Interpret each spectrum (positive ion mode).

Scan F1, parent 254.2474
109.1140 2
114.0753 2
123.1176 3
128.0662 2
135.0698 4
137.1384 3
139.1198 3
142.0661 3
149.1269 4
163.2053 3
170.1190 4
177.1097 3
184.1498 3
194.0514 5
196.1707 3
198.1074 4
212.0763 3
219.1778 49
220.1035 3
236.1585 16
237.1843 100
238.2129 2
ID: Ion formula C16H32NO+; adduct and structure open. This scan alone may not settle the call. Much of the strong signal is not assigned to this ion. tR 4551 s.

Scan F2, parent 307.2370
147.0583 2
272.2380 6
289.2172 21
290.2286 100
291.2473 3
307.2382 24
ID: Ion formula probably C18H31N2O2+. This ion alone may not settle the call. Much of the strong signal is not assigned to this ion. tR 896 s.

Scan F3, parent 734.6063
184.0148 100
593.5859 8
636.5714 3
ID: Candidate ion formulas, none certain: C48H80NO4+ (82% of fragment height). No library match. tR 3604 s.

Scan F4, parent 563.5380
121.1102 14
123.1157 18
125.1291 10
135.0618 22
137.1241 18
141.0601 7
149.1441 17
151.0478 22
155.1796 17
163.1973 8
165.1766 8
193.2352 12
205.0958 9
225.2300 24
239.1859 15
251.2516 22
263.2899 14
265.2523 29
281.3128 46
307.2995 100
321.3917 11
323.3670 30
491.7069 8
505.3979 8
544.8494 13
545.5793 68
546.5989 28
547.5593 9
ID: Ion formula probably C37H71O3+. tR 4321 s.

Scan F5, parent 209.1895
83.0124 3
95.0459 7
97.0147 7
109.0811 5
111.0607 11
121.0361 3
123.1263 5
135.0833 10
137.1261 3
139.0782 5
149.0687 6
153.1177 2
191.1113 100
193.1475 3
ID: Ion formula probably C14H25O+. This ion alone may not settle the call. Much of the strong signal is not assigned to this ion. tR 1553 s.

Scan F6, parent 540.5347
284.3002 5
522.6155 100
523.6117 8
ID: Reads as inorganic or metal-containing ion. Estimated probability 0.65. tR 3246 s.

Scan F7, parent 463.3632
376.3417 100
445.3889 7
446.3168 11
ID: Candidate ion formulas, none certain: C26H47N4O3+ (48% of fragment height). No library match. tR 498 s.

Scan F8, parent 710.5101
252.2772 2
347.3005 2
350.2812 100 C18H41NO3P+
361.3128 29
364.2830 8 C22H38NO3+
692.6071 15
ID: Ion formula C40H73NO7P+; adduct and structure open. Likely class: Glycerophospholipids. This scan alone may not settle the call. Estimated probability 0.98. tR 3245 s.

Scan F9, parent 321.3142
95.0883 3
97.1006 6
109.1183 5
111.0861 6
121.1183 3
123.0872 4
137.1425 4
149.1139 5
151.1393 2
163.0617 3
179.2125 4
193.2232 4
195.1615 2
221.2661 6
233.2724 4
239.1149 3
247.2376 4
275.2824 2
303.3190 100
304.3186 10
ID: Ion formula C22H41O+; adduct and structure open. This scan alone may not settle the call. Much of the strong signal is not assigned to this ion. tR 2394 s.

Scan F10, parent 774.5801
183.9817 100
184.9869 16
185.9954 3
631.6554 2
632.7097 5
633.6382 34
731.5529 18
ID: Ion formula probably C46H81NO6P+. This ion alone may not settle the call. Much of the strong signal is not assigned to this ion. tR 3598 s.

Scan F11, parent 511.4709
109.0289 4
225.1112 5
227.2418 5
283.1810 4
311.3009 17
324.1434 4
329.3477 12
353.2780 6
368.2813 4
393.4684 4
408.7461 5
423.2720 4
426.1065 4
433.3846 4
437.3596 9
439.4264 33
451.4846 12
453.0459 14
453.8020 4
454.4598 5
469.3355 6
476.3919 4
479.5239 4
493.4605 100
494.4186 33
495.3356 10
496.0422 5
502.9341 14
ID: Ion formula C32H63O4+; adduct and structure open. tR 2762 s.

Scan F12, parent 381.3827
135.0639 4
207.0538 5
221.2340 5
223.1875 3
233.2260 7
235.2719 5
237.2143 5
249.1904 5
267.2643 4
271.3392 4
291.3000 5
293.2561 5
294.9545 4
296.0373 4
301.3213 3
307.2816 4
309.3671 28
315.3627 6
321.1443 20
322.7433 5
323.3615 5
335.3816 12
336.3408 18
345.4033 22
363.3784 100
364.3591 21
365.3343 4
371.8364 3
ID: Ion formula probably C24H49N2O+. tR 1933 s.

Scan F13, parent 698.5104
335.2949 25 C22H39O2+
364.3191 100 C23H42NO2+
390.3960 4
680.6442 15
ID: Ion formula C39H73NO7P+; adduct and structure open. Likely class: Glycerophospholipids. This scan alone may not settle the call. Estimated probability 0.97. tR 3288 s.

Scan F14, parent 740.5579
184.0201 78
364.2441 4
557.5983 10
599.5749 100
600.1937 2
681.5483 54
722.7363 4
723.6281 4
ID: Tentatively the lipid PC 34:2 (C42H80NO8P, [M+H-H2O]+). tR 3127 s.

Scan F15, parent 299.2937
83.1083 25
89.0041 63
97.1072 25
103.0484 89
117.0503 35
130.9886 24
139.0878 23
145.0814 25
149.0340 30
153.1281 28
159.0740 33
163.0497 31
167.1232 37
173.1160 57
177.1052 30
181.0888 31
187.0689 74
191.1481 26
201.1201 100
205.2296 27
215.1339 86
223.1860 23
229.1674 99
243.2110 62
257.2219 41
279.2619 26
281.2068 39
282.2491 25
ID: Ion formula C19H39O2+; adduct and structure open. This scan alone may not settle the call. Much of the strong signal is not assigned to this ion. tR 2748 s.

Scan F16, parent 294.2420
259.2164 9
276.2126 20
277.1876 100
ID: Ion formula C18H32NO2+; adduct and structure open. This scan alone may not settle the call. Much of the strong signal is not assigned to this ion. tR 1005 s.

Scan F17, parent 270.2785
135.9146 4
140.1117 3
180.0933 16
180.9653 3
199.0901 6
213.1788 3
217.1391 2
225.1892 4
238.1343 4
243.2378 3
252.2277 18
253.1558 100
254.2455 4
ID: Ion formula probably C17H36NO+. Much of the strong signal is not assigned to this ion. tR 225 s.

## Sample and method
Species: Homo sapiens
Instrument: LTQ Orbitrap Velos
Material: Calu-3 2B4 cells
Method: lipidomics, positive mode
Treatment: MERS-CoV delta35 mutant infection
Time: 12 hours
Study: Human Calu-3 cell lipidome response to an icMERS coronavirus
Keywords: omics, lipidomics, MERS-CoV, CoronaMassKB
Repository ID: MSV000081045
